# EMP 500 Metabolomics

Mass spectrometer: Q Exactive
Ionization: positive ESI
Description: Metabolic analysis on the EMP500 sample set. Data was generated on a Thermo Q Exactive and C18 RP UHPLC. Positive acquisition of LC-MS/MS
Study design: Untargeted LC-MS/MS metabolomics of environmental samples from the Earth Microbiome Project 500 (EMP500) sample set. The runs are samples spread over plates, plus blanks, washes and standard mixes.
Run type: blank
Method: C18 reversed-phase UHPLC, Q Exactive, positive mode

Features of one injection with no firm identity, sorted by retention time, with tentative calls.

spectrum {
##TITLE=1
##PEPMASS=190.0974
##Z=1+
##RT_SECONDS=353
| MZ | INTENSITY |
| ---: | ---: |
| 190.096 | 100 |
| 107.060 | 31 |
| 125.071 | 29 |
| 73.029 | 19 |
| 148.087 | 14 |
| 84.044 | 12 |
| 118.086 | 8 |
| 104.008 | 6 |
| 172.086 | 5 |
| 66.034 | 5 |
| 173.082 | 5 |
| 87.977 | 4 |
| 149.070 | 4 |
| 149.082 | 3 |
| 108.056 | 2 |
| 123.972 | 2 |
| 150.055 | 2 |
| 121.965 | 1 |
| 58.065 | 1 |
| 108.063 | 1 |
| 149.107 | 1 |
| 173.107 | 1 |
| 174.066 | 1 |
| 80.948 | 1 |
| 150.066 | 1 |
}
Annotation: C10H12N3O+; most likely C10H11N3O as [M+H]+. No structure assigned. Confidence 0.71.
Possible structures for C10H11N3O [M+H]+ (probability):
  Cc1cc(C)n2c(=O)cc(C)nc2n1 (in silico), p=0.12
  none of these, p=0.88

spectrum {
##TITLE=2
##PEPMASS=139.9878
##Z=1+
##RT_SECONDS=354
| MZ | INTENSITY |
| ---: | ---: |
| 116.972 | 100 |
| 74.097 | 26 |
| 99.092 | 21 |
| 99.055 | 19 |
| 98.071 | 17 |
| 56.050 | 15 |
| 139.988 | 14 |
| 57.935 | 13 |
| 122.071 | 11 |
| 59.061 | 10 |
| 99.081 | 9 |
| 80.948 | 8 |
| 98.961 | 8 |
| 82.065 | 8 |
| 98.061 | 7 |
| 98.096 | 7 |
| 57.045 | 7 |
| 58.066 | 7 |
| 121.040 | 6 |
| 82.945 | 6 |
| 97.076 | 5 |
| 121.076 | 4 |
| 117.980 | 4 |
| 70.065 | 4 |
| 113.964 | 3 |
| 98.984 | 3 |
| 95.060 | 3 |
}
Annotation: Reads as nickel adduct ion (NiC4H6N2+). Confidence 0.60.

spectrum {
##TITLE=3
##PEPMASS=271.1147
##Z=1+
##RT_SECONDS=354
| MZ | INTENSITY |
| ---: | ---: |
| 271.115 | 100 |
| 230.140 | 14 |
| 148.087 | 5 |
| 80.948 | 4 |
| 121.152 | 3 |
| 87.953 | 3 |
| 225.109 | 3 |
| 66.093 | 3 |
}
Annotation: Reads as inorganic or metal-containing ion. This scan alone may not settle the call. Confidence 0.78.

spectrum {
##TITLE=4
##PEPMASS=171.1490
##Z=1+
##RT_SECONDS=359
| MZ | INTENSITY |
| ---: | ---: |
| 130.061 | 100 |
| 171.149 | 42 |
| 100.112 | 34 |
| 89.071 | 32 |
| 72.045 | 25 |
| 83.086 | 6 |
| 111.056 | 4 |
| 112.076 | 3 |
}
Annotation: C9H19N2O+; most likely C9H18N2O as [M+H]+. No structure assigned.

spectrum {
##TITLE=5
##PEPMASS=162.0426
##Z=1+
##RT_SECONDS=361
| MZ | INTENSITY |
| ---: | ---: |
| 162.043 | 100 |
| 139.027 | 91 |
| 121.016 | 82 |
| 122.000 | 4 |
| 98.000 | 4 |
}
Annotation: Reads as calcium adduct ion (CaC2H10N4O2+). Confidence 0.67.

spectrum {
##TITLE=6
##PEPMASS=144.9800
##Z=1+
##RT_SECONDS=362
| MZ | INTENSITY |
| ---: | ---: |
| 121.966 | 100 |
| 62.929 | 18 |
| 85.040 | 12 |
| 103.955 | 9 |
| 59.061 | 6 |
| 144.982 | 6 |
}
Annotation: Reads as inorganic or metal-containing ion. This scan alone may not settle the call. Confidence 0.76.

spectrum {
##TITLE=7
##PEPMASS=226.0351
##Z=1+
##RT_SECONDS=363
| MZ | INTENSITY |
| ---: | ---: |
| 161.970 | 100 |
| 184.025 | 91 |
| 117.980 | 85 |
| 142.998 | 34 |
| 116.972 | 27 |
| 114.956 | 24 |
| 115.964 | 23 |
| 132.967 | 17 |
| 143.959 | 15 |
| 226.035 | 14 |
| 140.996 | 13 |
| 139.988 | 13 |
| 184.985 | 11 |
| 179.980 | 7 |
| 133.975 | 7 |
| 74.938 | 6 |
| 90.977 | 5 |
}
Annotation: Reads as inorganic or metal-containing ion. This scan alone may not settle the call. Confidence 0.78.

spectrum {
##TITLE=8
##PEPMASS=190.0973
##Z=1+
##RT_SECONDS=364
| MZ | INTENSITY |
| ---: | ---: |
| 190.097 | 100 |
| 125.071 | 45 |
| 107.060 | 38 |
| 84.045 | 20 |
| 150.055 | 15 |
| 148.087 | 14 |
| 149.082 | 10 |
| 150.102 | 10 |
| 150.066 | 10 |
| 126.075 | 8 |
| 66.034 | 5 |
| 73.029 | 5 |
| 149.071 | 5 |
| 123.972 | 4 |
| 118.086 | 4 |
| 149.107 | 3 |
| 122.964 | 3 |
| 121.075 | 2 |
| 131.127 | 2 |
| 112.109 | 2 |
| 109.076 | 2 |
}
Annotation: C10H12N3O+; most likely C10H11N3O as [M+H]+. No structure assigned. Confidence 0.90.
Possible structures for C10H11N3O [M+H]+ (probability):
  Cc1cc(C)n2c(=O)cc(C)nc2n1 (in silico), p=0.22
  none of these, p=0.78

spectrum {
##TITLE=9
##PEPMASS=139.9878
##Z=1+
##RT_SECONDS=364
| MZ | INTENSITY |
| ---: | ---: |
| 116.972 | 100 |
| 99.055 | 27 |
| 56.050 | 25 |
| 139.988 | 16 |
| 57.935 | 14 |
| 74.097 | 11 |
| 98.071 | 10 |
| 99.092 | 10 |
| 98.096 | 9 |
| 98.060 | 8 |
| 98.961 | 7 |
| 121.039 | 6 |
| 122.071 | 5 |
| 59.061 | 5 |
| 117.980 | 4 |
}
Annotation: Reads as nickel adduct ion (NiC4H6N2+). Confidence 0.60.

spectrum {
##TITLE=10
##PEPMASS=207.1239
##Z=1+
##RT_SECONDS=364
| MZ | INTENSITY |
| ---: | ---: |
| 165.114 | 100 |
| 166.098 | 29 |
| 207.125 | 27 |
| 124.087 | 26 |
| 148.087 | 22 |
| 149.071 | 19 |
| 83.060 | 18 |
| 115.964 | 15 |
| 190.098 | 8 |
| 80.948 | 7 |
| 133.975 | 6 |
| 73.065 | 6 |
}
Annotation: C10H15N4O+; most likely C10H14N4O as [M+H]+. No structure assigned. Confidence 0.78.

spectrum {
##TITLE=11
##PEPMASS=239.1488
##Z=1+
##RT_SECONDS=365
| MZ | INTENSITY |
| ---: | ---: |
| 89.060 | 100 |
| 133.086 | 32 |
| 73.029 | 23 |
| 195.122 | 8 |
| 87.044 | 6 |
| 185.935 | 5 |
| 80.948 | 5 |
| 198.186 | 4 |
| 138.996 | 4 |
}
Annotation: Likely pentaethylene glycol, OCCOCCOCCOCCOCCO (C10H22O6, [M+H]+). Confidence 0.87.
Possible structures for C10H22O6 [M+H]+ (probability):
  pentaethylene glycol, OCCOCCOCCOCCOCCO, p=0.87
  none of these, p=0.13

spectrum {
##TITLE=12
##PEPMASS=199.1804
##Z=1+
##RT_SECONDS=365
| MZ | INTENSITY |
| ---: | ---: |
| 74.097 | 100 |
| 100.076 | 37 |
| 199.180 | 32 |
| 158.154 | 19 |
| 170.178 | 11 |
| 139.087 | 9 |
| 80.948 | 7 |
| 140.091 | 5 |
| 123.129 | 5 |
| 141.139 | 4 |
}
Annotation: C11H23N2O+; most likely C11H22N2O as [M+H]+. No structure assigned. Confidence 0.85.
Possible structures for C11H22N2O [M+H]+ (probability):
  3-cyclohexyl-1,1-diethylurea, CCN(CC)C(=O)NC1CCCCC1, p=0.36
  none of these, p=0.64

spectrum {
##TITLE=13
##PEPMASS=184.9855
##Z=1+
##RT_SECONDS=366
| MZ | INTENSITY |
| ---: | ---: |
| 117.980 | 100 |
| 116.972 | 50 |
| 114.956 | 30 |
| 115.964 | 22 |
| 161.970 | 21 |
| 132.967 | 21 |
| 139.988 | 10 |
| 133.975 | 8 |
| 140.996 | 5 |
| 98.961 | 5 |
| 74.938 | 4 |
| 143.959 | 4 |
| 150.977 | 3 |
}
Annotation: Reads as inorganic or metal-containing ion. Confidence 0.80.

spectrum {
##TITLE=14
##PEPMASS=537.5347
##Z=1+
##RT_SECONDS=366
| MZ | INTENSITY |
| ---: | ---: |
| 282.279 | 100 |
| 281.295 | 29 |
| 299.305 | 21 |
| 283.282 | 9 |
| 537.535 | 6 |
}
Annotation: Tentatively N-[2-(hexadecanoylamino)ethyl]hexadecanamide, CCCCCCCCCCCCCCCC(=O)NCCNC(=O)CCCCCCCCCCCCCCC or a related isomer (C34H68N2O2, [M+H]+). Confidence 0.68.
Possible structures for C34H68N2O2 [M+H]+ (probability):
  N-[2-(hexadecanoylamino)ethyl]hexadecanamide, CCCCCCCCCCCCCCCC(=O)NCCNC(=O)CCCCCCCCCCCCCCC, p=0.68
  none of these, p=0.32

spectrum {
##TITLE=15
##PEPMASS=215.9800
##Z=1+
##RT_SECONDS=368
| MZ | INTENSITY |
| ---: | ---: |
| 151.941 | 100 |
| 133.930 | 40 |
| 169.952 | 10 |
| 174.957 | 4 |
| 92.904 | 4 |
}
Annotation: Reads as inorganic or metal-containing ion. Confidence 0.80.

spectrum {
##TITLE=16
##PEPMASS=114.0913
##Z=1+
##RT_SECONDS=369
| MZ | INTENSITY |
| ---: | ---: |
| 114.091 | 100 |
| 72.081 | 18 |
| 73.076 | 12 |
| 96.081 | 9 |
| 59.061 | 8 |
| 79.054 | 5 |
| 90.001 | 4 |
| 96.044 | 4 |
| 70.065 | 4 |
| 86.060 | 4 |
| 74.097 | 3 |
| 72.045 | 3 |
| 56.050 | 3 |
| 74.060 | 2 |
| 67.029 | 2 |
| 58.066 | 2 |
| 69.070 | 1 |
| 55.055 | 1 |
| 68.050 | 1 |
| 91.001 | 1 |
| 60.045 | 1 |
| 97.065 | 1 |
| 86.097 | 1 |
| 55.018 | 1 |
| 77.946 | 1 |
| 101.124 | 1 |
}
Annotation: C6H12NO+; most likely C6H11NO as [M+H]+. No structure assigned. Confidence 0.76.
Possible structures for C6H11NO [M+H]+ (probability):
  Caprolactam, OC1=NCCCCC1, p=0.22
  3-iminohexan-2-one, CCCC(=N)C(C)=O, p=0.07
  4-iminohexan-2-one, CCC(=N)CC(C)=O, p=0.04
  none of these, p=0.67

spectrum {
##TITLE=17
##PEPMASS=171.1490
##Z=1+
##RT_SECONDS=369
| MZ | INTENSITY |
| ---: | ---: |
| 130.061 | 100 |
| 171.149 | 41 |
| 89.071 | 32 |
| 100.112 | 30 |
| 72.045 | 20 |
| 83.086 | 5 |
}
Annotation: C9H19N2O+; most likely C9H18N2O as [M+H]+. No structure assigned.

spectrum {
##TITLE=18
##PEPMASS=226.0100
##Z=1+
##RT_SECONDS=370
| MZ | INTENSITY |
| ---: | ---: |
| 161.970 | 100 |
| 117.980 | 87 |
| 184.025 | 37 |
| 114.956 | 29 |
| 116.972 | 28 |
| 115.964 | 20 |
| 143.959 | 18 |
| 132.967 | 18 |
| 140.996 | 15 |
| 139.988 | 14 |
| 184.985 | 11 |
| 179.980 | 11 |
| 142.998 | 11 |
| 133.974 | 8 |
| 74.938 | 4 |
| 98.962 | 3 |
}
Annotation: Reads as inorganic or metal-containing ion. Confidence 0.80.

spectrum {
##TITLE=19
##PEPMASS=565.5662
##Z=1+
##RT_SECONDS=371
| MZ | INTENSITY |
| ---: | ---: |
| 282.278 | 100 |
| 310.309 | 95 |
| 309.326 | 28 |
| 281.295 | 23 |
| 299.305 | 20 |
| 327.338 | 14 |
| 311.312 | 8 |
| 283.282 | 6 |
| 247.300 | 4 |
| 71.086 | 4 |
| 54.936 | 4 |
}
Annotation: Likely N-[2-(hexadecanoylamino)ethyl]octadecanamide, CCCCCCCCCCCCCCCCCC(=O)NCCNC(=O)CCCCCCCCCCCCCCC or a close isomer (C36H72N2O2, [M+H]+). Confidence 0.73.
Possible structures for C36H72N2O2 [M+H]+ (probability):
  N-[2-(hexadecanoylamino)ethyl]octadecanamide, CCCCCCCCCCCCCCCCCC(=O)NCCNC(=O)CCCCCCCCCCCCCCC, p=0.73
  none of these, p=0.27
